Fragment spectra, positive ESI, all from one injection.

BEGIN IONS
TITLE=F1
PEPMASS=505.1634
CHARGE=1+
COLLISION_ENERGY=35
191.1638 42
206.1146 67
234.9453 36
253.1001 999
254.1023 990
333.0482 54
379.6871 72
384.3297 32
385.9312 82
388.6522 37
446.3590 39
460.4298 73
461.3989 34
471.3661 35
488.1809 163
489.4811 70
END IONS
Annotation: Candidate ion formulas, none certain: C24H29N2O8S+ (score 0.13, explains 48%). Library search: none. Retention 73.4 min.

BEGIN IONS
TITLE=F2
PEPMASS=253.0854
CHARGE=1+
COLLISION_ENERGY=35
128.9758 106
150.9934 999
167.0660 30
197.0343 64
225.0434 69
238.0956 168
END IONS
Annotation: Candidate ion formulas, none certain: C8H17N2O5S+ (score 0.10, explains 44%). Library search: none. Retention 73.7 min.

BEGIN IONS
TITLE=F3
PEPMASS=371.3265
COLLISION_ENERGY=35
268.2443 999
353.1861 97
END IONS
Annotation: Composition C21H43N2O3+; not identified further. This scan alone may not settle the call. Much of the strong signal is not assigned to this ion. Retention 73.8 min.

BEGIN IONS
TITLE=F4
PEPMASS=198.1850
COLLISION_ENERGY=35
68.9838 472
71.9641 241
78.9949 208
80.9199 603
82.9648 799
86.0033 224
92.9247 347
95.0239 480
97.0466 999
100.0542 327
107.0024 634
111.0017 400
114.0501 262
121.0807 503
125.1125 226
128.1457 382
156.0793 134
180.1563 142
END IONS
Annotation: Best ion formula, uncertain: C12H24NO+. Much of the strong signal is not assigned to this ion. Retention 73.8 min.

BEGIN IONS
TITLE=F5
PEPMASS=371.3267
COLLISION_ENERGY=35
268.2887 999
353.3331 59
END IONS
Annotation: Composition C21H43N2O3+; not identified further. This scan alone may not settle the call. Retention 73.9 min.

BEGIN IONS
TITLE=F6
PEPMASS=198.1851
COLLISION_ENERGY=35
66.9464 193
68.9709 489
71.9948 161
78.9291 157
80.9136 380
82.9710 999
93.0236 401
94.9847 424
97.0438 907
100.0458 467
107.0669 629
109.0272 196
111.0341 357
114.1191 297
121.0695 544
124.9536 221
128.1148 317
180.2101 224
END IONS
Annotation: Best ion formula, uncertain: C12H24NO+. Much of the strong signal is not assigned to this ion. The spectrum may be mixed. Retention 73.9 min.

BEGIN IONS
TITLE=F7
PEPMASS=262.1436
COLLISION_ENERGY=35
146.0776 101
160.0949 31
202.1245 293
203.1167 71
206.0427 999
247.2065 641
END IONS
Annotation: Best ion formula, uncertain: C15H20NO3+. This scan alone may not settle the call. Much of the strong signal is not assigned to this ion. Retention 74.1 min.

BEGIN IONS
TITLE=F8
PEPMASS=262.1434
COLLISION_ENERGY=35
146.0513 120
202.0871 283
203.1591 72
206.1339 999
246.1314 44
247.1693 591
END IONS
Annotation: Best ion formula, uncertain: C15H20NO3+. This scan alone may not settle the call. Much of the strong signal is not assigned to this ion. Retention 74.2 min.

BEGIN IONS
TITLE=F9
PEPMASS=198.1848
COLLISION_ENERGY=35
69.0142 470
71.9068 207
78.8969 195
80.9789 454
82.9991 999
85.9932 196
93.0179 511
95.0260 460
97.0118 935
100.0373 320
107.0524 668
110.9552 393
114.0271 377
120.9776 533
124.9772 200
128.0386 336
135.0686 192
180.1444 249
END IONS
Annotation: Best ion formula, uncertain: C12H24NO+. This scan alone may not settle the call. Much of the strong signal is not assigned to this ion. Retention 74.3 min.

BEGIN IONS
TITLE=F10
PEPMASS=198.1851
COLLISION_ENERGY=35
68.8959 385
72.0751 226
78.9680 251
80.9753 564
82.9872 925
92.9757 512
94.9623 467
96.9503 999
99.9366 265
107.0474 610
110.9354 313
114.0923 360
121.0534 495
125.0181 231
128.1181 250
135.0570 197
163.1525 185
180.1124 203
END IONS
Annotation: Best ion formula, uncertain: C12H24NO+. Much of the strong signal is not assigned to this ion. Retention 74.3 min.

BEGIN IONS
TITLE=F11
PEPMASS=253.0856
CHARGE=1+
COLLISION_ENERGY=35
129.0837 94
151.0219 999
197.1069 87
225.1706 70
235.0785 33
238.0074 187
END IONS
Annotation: Best ion formula, uncertain: C16H13O3+. This scan alone may not settle the call. Much of the strong signal is not assigned to this ion. Retention 74.4 min.

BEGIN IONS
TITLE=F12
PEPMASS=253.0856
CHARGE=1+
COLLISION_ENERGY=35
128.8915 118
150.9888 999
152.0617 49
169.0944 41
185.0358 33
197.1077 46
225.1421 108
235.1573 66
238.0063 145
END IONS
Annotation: Best ion formula, uncertain: C16H13O3+. This scan alone may not settle the call. Much of the strong signal is not assigned to this ion. Retention 74.5 min.

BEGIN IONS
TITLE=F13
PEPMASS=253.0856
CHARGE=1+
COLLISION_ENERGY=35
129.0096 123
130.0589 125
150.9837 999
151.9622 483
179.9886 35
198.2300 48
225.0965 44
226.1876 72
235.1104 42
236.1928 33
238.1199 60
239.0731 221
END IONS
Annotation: Best ion formula, uncertain: C16H13O3+. This scan alone may not settle the call. Retention 74.5 min.

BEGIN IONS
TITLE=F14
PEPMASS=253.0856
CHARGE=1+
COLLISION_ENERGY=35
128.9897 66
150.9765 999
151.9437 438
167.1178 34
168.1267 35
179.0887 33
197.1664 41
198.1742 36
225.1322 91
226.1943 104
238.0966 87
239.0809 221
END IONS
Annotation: Best ion formula, uncertain: C16H13O3+. This scan alone may not settle the call. Retention 74.5 min.

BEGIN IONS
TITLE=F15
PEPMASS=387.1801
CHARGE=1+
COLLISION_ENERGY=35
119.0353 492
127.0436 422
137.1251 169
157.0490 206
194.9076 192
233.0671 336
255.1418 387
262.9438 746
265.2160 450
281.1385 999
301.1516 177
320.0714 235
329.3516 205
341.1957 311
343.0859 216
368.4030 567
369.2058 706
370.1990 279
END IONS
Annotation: Main product ions: 281.1385 C15H21O5+, 157.0490 C7H9O4+. Best ion formula, uncertain: C22H27O6+. Much of the strong signal is not assigned to this ion. Retention 74.6 min.

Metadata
Mass spectrometer: LTQ-FT (Thermo Fisher Scientific)
Run details: blank or medium control
Project: LC-MS analysis of parsley
